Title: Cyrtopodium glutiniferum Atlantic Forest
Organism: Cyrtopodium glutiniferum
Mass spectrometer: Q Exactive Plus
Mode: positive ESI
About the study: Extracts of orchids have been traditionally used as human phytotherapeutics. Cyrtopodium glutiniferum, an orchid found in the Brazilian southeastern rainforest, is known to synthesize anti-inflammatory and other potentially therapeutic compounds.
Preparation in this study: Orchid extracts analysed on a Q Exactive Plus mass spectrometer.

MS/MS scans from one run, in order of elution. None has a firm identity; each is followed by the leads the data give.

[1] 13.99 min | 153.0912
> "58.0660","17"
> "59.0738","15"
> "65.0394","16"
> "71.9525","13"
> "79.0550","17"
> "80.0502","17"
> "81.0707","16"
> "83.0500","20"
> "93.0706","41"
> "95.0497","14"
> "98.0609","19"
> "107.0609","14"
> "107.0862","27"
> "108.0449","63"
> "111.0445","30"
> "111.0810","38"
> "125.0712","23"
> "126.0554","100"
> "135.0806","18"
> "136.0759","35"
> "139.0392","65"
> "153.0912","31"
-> C9H13O2+; most likely C9H12O2 as [M+H]+. No structure assigned. Much of the strong signal is not assigned to this ion.

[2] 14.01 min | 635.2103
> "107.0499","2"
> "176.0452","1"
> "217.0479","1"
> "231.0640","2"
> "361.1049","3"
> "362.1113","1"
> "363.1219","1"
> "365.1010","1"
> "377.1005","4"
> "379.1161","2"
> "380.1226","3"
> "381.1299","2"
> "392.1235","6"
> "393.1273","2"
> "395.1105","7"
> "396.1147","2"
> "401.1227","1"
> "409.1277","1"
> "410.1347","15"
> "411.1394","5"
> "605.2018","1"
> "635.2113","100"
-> C32H36NaO12+; most likely C32H36O12 as [M+Na]+. No structure assigned.

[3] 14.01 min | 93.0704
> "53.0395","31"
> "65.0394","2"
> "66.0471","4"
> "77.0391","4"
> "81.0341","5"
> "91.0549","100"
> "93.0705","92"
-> The ion is C7H9+.

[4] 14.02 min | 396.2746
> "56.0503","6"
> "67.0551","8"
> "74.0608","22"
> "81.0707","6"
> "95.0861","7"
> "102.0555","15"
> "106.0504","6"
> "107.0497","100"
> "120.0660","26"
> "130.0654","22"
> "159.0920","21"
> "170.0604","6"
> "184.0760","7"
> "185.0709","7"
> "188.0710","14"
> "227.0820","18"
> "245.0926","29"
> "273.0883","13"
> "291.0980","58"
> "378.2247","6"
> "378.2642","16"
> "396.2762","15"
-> C22H38NO5+; most likely C22H37NO5 as [M+H]+. No structure assigned.
Assigned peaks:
- m/z 56.0503 C3H6N+
- m/z 67.0551 C5H7+
- m/z 74.0608 C3H8NO+
- m/z 81.0707 C6H9+
- m/z 95.0861 C7H11+
- m/z 102.0555 C4H8NO2+
- m/z 106.0504 C3H8NO3+
- m/z 107.0497 C7H7O+
- m/z 120.0660 C4H10NO3+
- m/z 130.0654 C9H8N+
- m/z 170.0604 C11H8NO+
- m/z 184.0760 C12H10NO+
- m/z 188.0710 C11H10NO2+
- m/z 396.2762 C22H38NO5+ precursor

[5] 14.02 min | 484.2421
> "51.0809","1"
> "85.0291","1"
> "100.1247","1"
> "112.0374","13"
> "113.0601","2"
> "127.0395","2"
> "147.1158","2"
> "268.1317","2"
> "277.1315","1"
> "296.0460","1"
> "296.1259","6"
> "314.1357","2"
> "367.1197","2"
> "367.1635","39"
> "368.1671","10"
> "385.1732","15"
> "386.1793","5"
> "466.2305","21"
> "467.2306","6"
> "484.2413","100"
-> Ion formula probably C24H35N3NaO6+.
Assigned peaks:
- m/z 112.0374 C3H7NNaO2+
- m/z 113.0601 C6H9O2+
- m/z 127.0395 C6H7O3+
- m/z 268.1317 C15H19NNaO2+
- m/z 296.1259 C13H18N3O5+
- m/z 314.1357 C13H20N3O6+
- m/z 367.1635 C19H24N2NaO4+
- m/z 484.2413 C24H35N3NaO6+ precursor

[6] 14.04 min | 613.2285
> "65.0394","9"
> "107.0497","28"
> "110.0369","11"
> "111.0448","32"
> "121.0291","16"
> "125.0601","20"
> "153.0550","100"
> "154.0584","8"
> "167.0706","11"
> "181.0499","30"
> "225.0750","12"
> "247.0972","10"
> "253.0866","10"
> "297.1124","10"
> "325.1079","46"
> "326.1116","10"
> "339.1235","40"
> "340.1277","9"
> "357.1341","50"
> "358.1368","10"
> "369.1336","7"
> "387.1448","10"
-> C32H37O12+; most likely C32H36O12 as [M+H]+. No structure assigned.
Ranked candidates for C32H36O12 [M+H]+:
- COc1cc(C(=O)C(CO)Oc2c(OC)cc(C3Oc4c(OC)cc(C=CCO)cc4C3CO)cc2OC)cc(OC)c1O (in silico) 15%
- none of these 85%
Assigned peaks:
- m/z 65.0394 C5H5+
- m/z 107.0497 C7H7O+
- m/z 110.0369 C6H6O2+•
- m/z 111.0448 C6H7O2+
- m/z 121.0291 C7H5O2+
- m/z 125.0601 C7H9O2+
- m/z 153.0550 C8H9O3+
- m/z 167.0706 C9H11O3+
- m/z 181.0499 C9H9O4+
- m/z 247.0972 C14H15O4+
- m/z 253.0866 C16H13O3+
- m/z 325.1079 C19H17O5+
- m/z 339.1235 C20H19O5+
- m/z 357.1341 C20H21O6+
- m/z 387.1448 C21H23O7+

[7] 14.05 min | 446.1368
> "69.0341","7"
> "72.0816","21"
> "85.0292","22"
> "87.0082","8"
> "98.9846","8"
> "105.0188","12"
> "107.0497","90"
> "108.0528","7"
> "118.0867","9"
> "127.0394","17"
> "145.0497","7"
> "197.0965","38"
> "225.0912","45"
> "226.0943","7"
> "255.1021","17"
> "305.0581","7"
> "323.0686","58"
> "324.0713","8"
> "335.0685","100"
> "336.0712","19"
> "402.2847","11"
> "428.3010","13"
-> Fragments with one fitting formula: 127.0394 C6H7O3+, 118.0867 C5H12NO2+, 107.0497 C7H7O+, 105.0188 C3H5O4+, 87.0082 C3H3O3+, 85.0292 C4H5O2+, 69.0341 C4H5O+. No confident formula. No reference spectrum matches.

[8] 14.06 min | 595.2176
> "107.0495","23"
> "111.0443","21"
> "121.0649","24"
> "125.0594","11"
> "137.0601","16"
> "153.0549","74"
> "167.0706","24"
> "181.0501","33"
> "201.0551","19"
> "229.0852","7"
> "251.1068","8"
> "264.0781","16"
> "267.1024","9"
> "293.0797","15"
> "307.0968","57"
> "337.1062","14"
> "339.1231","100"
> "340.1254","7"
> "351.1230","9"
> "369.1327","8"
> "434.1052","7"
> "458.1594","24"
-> Ion formula probably C32H35O11+. This ion alone may not settle the call.
Assigned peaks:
- m/z 107.0495 C7H7O+
- m/z 111.0443 C6H7O2+
- m/z 121.0649 C8H9O+
- m/z 125.0594 C7H9O2+
- m/z 137.0601 C8H9O2+
- m/z 153.0549 C8H9O3+
- m/z 167.0706 C9H11O3+
- m/z 181.0501 C9H9O4+
- m/z 201.0551 C12H9O3+
- m/z 251.1068 C17H15O2+
- m/z 267.1024 C17H15O3+
- m/z 307.0968 C19H15O4+
- m/z 339.1231 C20H19O5+
- m/z 458.1594 C24H26O9+•

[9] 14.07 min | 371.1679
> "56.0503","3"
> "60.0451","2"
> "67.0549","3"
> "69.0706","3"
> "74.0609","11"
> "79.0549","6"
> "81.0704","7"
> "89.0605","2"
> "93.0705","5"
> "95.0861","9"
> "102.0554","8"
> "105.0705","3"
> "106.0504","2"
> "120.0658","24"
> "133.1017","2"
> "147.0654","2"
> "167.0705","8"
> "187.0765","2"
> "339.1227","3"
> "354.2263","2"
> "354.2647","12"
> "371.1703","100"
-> Fragments with one fitting formula: 133.1017 C10H13+, 120.0658 C4H10NO3+, 106.0504 C3H8NO3+, 105.0705 C8H9+, 102.0554 C4H8NO2+, 95.0861 C7H11+, 93.0705 C7H9+, 89.0605 C4H9O2+, 81.0704 C6H9+, 79.0549 C6H7+, 69.0706 C5H9+, 67.0549 C5H7+, 60.0451 C2H6NO+. No confident formula. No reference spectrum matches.

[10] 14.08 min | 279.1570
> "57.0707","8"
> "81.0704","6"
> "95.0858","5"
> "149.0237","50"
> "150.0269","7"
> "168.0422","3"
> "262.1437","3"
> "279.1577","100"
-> C14H24NaO4+; most likely C14H24O4 as [M+Na]+. No structure assigned.

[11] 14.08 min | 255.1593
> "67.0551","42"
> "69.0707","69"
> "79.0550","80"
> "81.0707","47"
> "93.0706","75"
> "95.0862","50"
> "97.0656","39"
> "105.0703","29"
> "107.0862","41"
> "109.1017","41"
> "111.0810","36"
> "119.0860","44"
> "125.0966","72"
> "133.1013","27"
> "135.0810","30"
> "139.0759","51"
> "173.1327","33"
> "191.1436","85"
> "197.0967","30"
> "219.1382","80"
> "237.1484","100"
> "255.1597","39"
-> The ion is C14H23O4+.
Assigned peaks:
- m/z 67.0551 C5H7+
- m/z 69.0707 C5H9+
- m/z 79.0550 C6H7+
- m/z 81.0707 C6H9+
- m/z 93.0706 C7H9+
- m/z 95.0862 C7H11+
- m/z 97.0656 C6H9O+
- m/z 105.0703 C8H9+
- m/z 107.0862 C8H11+
- m/z 109.1017 C8H13+
- m/z 111.0810 C7H11O+
- m/z 119.0860 C9H11+
- m/z 125.0966 C8H13O+
- m/z 133.1013 C10H13+
- m/z 135.0810 C9H11O+
- m/z 139.0759 C8H11O2+
- m/z 173.1327 C13H17+
- m/z 191.1436 C13H19O+
- m/z 219.1382 C14H19O2+
- m/z 255.1597 C14H23O4+ precursor

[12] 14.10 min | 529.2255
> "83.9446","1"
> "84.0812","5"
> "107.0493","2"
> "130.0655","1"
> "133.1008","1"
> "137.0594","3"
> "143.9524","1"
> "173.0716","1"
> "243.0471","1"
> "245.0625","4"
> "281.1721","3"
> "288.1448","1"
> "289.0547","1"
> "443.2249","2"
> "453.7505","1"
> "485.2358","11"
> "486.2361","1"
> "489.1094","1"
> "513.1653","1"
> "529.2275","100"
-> Fragments with one fitting formula: 130.0655 C9H8N+, 107.0493 C7H7O+, 84.0812 C5H10N+. No confident formula. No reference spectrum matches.

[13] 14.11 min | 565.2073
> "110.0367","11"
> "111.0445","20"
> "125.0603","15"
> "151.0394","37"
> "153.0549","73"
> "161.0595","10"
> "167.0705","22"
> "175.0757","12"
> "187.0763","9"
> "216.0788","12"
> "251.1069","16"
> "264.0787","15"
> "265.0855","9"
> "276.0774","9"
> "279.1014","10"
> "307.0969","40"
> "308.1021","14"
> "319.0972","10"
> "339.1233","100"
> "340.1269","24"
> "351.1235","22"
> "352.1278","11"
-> Ion formula probably C31H33O10+.
Assigned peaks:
- m/z 110.0367 C6H6O2+•
- m/z 111.0445 C6H7O2+
- m/z 125.0603 C7H9O2+
- m/z 151.0394 C8H7O3+
- m/z 153.0549 C8H9O3+
- m/z 161.0595 C10H9O2+
- m/z 167.0705 C9H11O3+
- m/z 175.0757 C11H11O2+
- m/z 187.0763 C12H11O2+
- m/z 216.0788 C13H12O3+•
- m/z 251.1069 C17H15O2+
- m/z 264.0787 C17H12O3+•
- m/z 307.0969 C19H15O4+
- m/z 319.0972 C20H15O4+
- m/z 339.1233 C20H19O5+
- m/z 351.1235 C21H19O5+

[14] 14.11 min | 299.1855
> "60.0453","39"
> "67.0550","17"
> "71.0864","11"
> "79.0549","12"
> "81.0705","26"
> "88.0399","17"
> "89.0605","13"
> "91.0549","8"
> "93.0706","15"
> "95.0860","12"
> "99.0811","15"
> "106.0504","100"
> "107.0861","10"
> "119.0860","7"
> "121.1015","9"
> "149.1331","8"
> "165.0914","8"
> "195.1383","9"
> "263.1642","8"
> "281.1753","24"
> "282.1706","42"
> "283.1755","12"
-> Ion formula probably C16H27O5+. The call may need more than this one scan. Much of the strong signal is not assigned to this ion.

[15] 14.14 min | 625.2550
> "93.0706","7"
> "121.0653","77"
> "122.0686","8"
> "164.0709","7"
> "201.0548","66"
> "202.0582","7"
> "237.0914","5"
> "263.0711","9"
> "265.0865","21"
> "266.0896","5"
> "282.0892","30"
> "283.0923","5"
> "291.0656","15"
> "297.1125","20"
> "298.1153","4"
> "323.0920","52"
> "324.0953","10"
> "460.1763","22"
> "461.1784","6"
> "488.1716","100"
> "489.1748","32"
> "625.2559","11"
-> Tentatively Cannabisin D, COc1cc(C2c3cc(O)c(OC)cc3C=C(C(=O)NCCc3ccc(O)cc3)C2C(=O)NCCc2ccc(O)cc2)ccc1O or a related isomer (C36H36N2O8, [M+H]+).
Ranked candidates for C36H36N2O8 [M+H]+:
- Cannabisin D, COc1cc(C2c3cc(O)c(OC)cc3C=C(C(=O)NCCc3ccc(O)cc3)C2C(=O)NCCc2ccc(O)cc2)ccc1O 32%
- COc1cc(C2c3cc(O)c(OC)cc3C(=CC(=O)NCCc3ccc(O)cc3)C2C(=O)NCCc2ccc(O)cc2)ccc1O 8%
- Grossamide or its isomer, COc1cc(C2Oc3c(OC)cc(C=CC(=O)NCCc4ccc(O)cc4)cc3C2C(=O)NCCc2ccc(O)cc2)ccc1O 6%
- Heliotropamide, COc1cc(C=C2C(=O)N(CCc3ccc(O)cc3)C(c3ccc(O)c(OC)c3)C2C(=O)NCCc2ccc(O)cc2)ccc1O 3%
- COc1cc(C=C(C(=O)NCCc2ccc(O)cc2)C(=Cc2ccc(O)c(OC)c2)C(=O)NCCc2ccc(O)cc2)ccc1O 3%
- none of these 48%
Assigned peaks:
- m/z 93.0706 C7H9+
- m/z 121.0653 C8H9O+
- m/z 164.0709 C9H10NO2+
- m/z 201.0548 C12H9O3+
- m/z 237.0914 C16H13O2+
- m/z 263.0711 C17H11O3+
- m/z 265.0865 C17H13O3+
- m/z 282.0892 C17H14O4+•
- m/z 291.0656 C18H11O4+
- m/z 297.1125 C18H17O4+
- m/z 323.0920 C19H15O5+
- m/z 460.1763 C27H26NO6+
- m/z 488.1716 C28H26NO7+
- m/z 625.2559 C36H37N2O8+ precursor

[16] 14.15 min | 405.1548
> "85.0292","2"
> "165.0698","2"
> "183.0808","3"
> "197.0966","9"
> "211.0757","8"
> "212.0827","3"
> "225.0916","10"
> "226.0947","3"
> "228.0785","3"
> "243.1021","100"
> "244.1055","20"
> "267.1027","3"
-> C21H25O8+; most likely C21H24O8 as [M+H]+. No structure assigned.
Assigned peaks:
- m/z 197.0966 C14H13O+
- m/z 211.0757 C14H11O2+
- m/z 225.0916 C15H13O2+
- m/z 243.1021 C15H15O3+

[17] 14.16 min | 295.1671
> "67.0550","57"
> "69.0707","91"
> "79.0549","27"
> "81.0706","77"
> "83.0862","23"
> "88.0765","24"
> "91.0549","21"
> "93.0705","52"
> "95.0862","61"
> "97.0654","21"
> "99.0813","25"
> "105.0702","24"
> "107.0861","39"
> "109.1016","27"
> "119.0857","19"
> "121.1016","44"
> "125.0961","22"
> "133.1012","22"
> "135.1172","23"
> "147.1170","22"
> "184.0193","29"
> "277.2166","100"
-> Fragments with one fitting formula: 147.1170 C11H15+, 135.1172 C10H15+, 121.1016 C9H13+, 119.0857 C9H11+, 109.1016 C8H13+, 107.0861 C8H11+, 105.0702 C8H9+, 99.0813 C6H11O+, 97.0654 C6H9O+, 95.0862 C7H11+, 93.0705 C7H9+, 91.0549 C7H7+, 88.0765 C4H10NO+, 83.0862 C6H11+, 81.0706 C6H9+, 79.0549 C6H7+. No confident formula. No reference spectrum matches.

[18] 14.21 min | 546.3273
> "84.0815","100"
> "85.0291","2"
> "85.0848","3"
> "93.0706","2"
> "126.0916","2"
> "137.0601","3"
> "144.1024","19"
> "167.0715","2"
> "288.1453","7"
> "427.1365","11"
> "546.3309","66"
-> Fragments with one fitting formula: 144.1024 C7H14NO2+, 84.0815 C5H10N+. Ranked ion formulas (unconfirmed): C27H48NO10+, score 0.67. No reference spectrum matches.

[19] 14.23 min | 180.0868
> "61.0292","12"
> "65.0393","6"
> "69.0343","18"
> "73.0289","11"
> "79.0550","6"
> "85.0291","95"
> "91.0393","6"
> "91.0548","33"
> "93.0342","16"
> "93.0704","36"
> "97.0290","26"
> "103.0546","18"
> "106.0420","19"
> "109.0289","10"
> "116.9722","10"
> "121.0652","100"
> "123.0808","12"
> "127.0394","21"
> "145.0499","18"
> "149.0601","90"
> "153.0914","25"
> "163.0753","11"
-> Ion formula probably C6H14NO5+. Much of the strong signal is not assigned to this ion.

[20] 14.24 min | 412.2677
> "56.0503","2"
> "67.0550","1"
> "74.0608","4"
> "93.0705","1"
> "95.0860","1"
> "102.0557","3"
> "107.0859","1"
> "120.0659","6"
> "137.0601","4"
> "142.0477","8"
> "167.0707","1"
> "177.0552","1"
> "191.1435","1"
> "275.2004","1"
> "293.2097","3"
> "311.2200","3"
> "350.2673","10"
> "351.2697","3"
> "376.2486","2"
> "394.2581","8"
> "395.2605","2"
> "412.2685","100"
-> C20H39NNaO6+; most likely C20H39NO6 as [M+Na]+. No structure assigned. This ion alone may not settle the call.
Assigned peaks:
- m/z 56.0503 C3H6N+
- m/z 67.0550 C5H7+
- m/z 74.0608 C3H8NO+
- m/z 93.0705 C7H9+
- m/z 95.0860 C7H11+
- m/z 102.0557 C4H8NO2+
- m/z 107.0859 C8H11+
- m/z 120.0659 C4H10NO3+
- m/z 137.0601 C8H9O2+
- m/z 142.0477 C4H9NNaO3+
- m/z 167.0707 C9H11O3+
- m/z 177.0552 C10H9O3+
- m/z 191.1435 C13H19O+
- m/z 293.2097 C16H30NaO3+
- m/z 311.2200 C16H32NaO4+
- m/z 350.2673 C19H37NNaO3+
- m/z 394.2581 C20H37NNaO5+
- m/z 412.2685 C20H39NNaO6+ precursor

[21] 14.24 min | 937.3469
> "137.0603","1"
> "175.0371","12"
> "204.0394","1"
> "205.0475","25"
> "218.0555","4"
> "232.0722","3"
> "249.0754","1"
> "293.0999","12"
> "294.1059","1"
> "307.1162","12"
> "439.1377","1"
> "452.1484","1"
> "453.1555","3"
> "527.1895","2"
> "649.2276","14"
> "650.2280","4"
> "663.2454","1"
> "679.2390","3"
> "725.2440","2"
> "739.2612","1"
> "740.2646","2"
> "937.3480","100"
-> C46H58NaO19+; most likely C46H58O19 as [M+Na]+. No structure assigned.
Assigned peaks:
- m/z 137.0603 C8H9O2+
- m/z 175.0371 C8H8NaO3+
- m/z 205.0475 C9H10NaO4+
- m/z 218.0555 C10H11NaO4+•
- m/z 232.0722 C11H13NaO4+•
- m/z 293.0999 C13H18NaO6+
- m/z 307.1162 C14H20NaO6+
- m/z 453.1555 C25H25O8+
- m/z 527.1895 C26H32NaO10+
- m/z 649.2276 C33H38NaO12+
- m/z 679.2390 C34H40NaO13+
- m/z 725.2440 C35H42NaO15+
- m/z 937.3480 C46H58NaO19+ precursor

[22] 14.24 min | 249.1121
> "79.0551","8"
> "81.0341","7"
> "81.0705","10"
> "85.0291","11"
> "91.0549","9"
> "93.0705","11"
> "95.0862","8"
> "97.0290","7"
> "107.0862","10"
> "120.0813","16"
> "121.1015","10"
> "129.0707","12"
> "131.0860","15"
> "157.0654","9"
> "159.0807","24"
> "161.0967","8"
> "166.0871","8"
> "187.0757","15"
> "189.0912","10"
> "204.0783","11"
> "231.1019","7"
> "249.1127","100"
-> Neutral losses: H2O to 231.1019, C2H4O2 to 189.0912. Fragments with one fitting formula: 159.0807 C11H11O+, 131.0860 C10H11+, 129.0707 C10H9+, 121.1015 C9H13+, 120.0813 C8H10N+, 107.0862 C8H11+, 97.0290 C5H5O2+, 95.0862 C7H11+, 93.0705 C7H9+, 91.0549 C7H7+, 85.0291 C4H5O2+, 81.0705 C6H9+, 81.0341 C5H5O+. No confident formula. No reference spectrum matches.
